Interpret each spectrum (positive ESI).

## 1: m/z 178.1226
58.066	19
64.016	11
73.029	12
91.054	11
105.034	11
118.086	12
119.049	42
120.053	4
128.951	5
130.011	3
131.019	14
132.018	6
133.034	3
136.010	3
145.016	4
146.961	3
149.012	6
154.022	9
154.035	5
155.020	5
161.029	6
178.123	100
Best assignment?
Ion C11H16NO+, likely [M+H]+ of C11H15NO; structure open. RT 15 s.

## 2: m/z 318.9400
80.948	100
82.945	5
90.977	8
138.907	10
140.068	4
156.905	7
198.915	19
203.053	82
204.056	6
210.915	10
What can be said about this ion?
Reads as inorganic or metal-containing ion. RT 16 s.

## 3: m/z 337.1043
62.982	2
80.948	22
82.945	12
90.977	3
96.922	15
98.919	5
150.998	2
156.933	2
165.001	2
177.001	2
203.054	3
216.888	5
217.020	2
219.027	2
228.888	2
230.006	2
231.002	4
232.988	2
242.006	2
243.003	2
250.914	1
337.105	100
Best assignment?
Best ion formula, uncertain: C18H18NaO5+. This ion alone may not settle the call. RT 16 s.

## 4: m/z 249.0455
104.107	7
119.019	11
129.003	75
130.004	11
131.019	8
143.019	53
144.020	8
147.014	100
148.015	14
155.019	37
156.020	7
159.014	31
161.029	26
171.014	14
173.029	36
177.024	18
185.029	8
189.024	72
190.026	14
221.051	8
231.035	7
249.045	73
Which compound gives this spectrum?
Precursor loses C2H4O2 to 189.024. RT 16 s.

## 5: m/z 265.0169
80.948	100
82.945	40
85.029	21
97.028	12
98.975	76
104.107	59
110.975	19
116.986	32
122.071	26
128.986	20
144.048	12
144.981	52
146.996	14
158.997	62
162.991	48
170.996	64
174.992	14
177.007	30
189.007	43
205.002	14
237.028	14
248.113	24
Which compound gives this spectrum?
Reads as calcium adduct ion (CaC12H10O3Na+). RT 16 s.

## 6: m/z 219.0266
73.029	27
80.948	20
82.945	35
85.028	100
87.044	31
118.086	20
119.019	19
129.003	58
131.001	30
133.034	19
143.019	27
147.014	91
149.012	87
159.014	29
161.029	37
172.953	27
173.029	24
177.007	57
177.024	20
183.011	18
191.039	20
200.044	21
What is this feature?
Best ion formula, uncertain: C6H12KO6+. This scan alone may not settle the call. Much of the strong signal is not assigned to this ion. RT 17 s.

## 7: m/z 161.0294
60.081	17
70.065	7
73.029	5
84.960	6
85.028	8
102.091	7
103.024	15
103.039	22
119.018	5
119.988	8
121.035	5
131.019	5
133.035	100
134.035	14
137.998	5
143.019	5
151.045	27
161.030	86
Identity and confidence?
Reads as magnesium adduct ion (MgC4H9O5+). This scan alone may not settle the call. RT 17 s.

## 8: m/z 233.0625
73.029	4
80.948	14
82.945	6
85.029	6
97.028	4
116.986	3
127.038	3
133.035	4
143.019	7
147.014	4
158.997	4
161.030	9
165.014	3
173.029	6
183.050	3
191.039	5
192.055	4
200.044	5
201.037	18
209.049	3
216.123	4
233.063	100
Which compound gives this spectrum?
Ion formula C7H14NaO7+; adduct and structure open. This scan alone may not settle the call. RT 17 s.

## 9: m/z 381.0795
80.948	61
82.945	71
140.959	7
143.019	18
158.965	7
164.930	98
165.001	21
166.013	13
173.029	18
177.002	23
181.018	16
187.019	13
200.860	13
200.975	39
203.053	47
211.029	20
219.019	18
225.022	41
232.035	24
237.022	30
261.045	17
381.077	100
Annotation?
Best ion formula, uncertain: C12H22KO11+. This scan alone may not settle the call. RT 18 s.

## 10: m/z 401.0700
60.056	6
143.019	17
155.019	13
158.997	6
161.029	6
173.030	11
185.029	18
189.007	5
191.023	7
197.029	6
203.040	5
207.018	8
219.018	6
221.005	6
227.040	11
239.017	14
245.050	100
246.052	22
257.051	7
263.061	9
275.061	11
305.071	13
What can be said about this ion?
Formula candidates: C10H18N4O11P+, score 0.27. Precursor loses C6H10O5 to 239.017. RT 19 s.

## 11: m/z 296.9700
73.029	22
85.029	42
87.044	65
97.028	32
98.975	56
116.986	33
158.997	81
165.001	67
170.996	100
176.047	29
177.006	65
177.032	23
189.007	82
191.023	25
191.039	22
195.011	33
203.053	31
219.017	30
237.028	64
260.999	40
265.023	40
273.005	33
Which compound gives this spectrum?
Reads as metal adduct ion. RT 19 s.

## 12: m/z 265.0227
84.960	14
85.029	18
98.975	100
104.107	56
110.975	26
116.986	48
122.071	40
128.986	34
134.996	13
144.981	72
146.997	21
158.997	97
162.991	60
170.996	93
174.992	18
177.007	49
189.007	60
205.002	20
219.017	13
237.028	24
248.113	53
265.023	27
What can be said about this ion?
Reads as calcium adduct ion (CaC7H13O8+). RT 19 s.

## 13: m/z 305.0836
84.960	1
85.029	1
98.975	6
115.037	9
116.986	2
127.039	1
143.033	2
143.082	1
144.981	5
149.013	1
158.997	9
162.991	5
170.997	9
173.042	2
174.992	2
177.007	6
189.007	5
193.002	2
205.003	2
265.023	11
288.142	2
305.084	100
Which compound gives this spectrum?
Reads as metal adduct ion. RT 20 s.

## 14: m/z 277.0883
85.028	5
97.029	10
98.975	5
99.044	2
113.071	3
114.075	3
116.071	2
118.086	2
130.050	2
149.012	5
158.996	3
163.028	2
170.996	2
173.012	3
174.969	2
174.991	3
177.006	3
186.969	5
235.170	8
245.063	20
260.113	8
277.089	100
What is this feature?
Reads as metal adduct ion. RT 20 s.

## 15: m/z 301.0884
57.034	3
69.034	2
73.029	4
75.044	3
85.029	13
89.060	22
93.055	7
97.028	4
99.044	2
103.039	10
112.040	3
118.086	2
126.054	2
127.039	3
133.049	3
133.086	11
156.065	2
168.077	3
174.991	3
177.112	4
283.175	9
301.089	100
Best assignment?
Ion formula C11H18NaO8+; adduct and structure open. This scan alone may not settle the call. RT 22 s.
Peak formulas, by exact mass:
- 301.089 C11H18NaO8+ (precursor)
- 177.112 C8H17O4+
- 133.086 C6H13O3+
- 133.049 C5H9O4+
- 127.039 C6H7O3+
- 103.039 C4H7O3+
- 99.044 C5H7O2+
- 97.028 C5H5O2+
- 93.055 C3H9O3+
- 89.060 C4H9O2+
- 85.029 C4H5O2+
- 75.044 C3H7O2+
- 73.029 C3H5O2+
- 69.034 C4H5O+
- 57.034 C3H5O+

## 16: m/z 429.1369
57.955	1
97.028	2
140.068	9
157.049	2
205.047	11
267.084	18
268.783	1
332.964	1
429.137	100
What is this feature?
[M+Na]+ of C17H26O11; a weak lead is COc1cc(C(O)C(O)CO)cc(OC)c1OC1OC(CO)C(O)C(O)C1O or something close to it. RT 22 s.
Peak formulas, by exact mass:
- 429.137 C17H26NaO11+ (precursor)
- 267.084 C11H16NaO6+
- 205.047 C9H10NaO4+
- 157.049 C7H9O4+
- 97.028 C5H5O2+
Chance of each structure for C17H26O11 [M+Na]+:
- COc1cc(C(O)C(O)CO)cc(OC)c1OC1OC(CO)C(O)C(O)C1O: 0.63
- other: 0.37

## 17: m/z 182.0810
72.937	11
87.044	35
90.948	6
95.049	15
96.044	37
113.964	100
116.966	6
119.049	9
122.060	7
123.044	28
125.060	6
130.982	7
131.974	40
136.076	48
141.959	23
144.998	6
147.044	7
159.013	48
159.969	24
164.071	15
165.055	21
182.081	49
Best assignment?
Best ion formula, uncertain: C9H12NO3+. RT 22 s.

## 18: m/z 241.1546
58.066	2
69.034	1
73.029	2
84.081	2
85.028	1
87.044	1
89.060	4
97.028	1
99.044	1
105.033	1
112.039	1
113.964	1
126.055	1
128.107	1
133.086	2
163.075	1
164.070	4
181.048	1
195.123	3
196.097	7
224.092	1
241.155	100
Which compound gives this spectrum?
Best ion formula, uncertain: C12H21N2O3+. RT 22 s.
Peak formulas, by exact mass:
- 241.155 C12H21N2O3+ (precursor)
- 196.097 C10H14NO3+ (loss of C2H7N)
- 164.070 C9H10NO2+ (loss of C3H11NO)
- 163.075 C10H11O2+ (loss of C2H10N2O)
- 128.107 C7H14NO+
- 126.055 C6H8NO2+
- 112.039 C5H6NO2+
- 105.033 C7H5O+
- 99.044 C5H7O2+
- 97.028 C5H5O2+
- 87.044 C4H7O2+
- 85.028 C4H5O2+
- 84.081 C5H10N+
- 73.029 C3H5O2+
- 69.034 C4H5O+
- 58.066 C3H8N+

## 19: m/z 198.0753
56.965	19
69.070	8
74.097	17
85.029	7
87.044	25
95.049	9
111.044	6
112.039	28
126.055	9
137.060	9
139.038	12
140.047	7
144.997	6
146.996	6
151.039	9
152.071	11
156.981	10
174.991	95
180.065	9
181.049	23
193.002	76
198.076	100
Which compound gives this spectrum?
Reads as calcium adduct ion (CaC3H16N3O4+). RT 23 s.

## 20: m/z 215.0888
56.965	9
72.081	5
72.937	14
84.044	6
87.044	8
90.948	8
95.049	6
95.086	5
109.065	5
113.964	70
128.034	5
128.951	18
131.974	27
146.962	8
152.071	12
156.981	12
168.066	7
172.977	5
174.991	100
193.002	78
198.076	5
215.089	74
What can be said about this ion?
Best ion formula, uncertain: C8H16NaO5+. The call may need more than this one scan. Much of the strong signal is not assigned to this ion. RT 23 s.

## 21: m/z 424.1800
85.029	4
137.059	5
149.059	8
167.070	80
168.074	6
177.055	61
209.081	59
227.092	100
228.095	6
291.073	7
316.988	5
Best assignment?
[M+NH4]+ of C17H26O11; a weak lead is COc1cc(C(O)C(CO)OC2OC(CO)C(O)C(O)C2O)cc(OC)c1O or something close to it. RT 23 s.
Peak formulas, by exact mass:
- 227.092 C11H15O5+
- 209.081 C11H13O4+
- 177.055 C10H9O3+
- 167.070 C9H11O3+
- 149.059 C9H9O2+
- 137.059 C8H9O2+
- 85.029 C4H5O2+
Chance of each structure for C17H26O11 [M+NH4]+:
- COc1cc(C(O)C(O)CO)cc(OC)c1OC1OC(CO)C(O)C(O)C1O: 0.15
- COc1cc(C(O)C(CO)OC2OC(CO)C(O)C(O)C2O)cc(OC)c1O: 0.13
- COc1cc(C(OC2OC(CO)C(O)C(O)C2O)C(O)CO)cc(OC)c1O: 0.12
- COc1cc(C(O)C(O)COC2OC(CO)C(O)C(O)C2O)cc(OC)c1O: 0.03
- other: 0.57

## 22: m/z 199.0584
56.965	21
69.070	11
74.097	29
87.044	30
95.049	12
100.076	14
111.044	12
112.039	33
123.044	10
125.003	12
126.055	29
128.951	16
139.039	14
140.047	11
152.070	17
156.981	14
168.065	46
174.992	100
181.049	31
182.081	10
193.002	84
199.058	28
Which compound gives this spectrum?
Best ion formula, uncertain: C7H12NaO5+. This ion alone may not settle the call. Much of the strong signal is not assigned to this ion. RT 24 s.

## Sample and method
Sample origin: Homo sapiens
Acquired on: Q Exactive
Method: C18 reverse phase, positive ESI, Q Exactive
Extract: ethanol-water (9:1)
Material: oral cavity swab
Time: day 1
Accession: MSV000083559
